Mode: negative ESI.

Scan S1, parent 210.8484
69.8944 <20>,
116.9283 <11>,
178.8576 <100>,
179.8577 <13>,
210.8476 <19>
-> Likely inorganic or metal-containing ion. RT 37.0 min. Energy setting: 21.5.

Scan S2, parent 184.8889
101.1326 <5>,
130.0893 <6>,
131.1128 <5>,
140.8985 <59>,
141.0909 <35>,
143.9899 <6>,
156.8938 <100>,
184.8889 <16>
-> Precursor loses CO to 156.8938, CO2 to 140.8985. RT 37.0 min. Energy setting: 21.5.

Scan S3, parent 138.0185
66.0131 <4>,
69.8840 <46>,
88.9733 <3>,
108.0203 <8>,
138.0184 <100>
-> Likely inorganic or metal-containing ion. RT 37.0 min. Energy setting: 21.5.

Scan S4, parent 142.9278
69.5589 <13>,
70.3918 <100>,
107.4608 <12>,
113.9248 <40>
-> Likely inorganic or metal-containing ion. A better scan would help confirm this. RT 37.0 min. Energy setting: 21.5.

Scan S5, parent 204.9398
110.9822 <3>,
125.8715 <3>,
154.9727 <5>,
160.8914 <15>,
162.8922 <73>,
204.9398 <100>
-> Likely inorganic or metal-containing ion. RT 37.1 min. Energy setting: 21.5.

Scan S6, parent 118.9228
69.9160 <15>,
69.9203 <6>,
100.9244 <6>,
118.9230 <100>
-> Likely inorganic or metal-containing ion. The spectrum may be mixed. RT 37.1 min. Energy setting: 21.5.

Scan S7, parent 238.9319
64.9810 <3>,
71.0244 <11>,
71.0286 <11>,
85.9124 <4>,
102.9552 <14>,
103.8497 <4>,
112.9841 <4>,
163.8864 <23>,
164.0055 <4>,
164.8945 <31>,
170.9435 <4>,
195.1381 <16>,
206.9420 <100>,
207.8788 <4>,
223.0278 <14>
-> Likely inorganic or metal-containing ion. RT 37.0 min. Energy setting: 21.5.

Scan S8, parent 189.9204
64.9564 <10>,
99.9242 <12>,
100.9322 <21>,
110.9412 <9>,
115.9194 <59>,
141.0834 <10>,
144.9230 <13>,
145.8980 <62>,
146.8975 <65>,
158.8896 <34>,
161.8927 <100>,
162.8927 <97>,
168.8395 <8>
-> Likely inorganic or metal-containing ion. RT 37.1 min. Energy setting: 21.5.

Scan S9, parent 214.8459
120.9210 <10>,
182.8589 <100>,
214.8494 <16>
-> Likely inorganic or metal-containing ion. A better scan would help confirm this. The spectrum may be mixed. RT 37.0 min. Energy setting: 21.5.

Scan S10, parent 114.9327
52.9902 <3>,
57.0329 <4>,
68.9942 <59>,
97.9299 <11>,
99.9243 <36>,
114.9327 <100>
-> Likely inorganic or metal-containing ion. A better scan would help confirm this. The spectrum may be mixed. RT 37.0 min. Energy setting: 21.5.

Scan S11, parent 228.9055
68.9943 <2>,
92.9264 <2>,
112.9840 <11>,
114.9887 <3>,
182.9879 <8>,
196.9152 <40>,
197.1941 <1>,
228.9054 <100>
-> Likely inorganic or metal-containing ion. RT 36.9 min. Energy setting: 21.5.

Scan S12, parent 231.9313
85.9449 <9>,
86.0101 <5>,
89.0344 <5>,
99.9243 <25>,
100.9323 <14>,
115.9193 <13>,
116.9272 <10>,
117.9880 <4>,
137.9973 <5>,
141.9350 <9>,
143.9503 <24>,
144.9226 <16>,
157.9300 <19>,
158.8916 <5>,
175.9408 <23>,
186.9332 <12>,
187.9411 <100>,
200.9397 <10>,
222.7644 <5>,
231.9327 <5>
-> Likely inorganic or metal-containing ion. RT 37.0 min. Energy setting: 21.5.

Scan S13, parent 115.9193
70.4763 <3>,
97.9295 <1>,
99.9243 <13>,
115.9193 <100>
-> Likely inorganic or metal-containing ion. A better scan would help confirm this. RT 37.0 min. Energy setting: 21.5.

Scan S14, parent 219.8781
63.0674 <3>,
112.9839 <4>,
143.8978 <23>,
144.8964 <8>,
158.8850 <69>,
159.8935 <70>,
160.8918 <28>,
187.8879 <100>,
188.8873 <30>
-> Likely inorganic or metal-containing ion. RT 37.0 min. Energy setting: 21.5.

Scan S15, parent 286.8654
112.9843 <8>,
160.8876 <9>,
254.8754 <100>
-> Likely inorganic or metal-containing ion. A better scan would help confirm this. RT 37.0 min. Energy setting: 21.5.

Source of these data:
Source: Solanum lycopersicum
Mass spectrometer: Thermo Q Exactive Plus Orbitrap
Extract: isopropanol/chloroform/methanol lipid extraction
Treatment: control (no waterlogging)
Strain: Moneymaker
Material: roots
Method: C30 reversed phase, negative mode
Sample: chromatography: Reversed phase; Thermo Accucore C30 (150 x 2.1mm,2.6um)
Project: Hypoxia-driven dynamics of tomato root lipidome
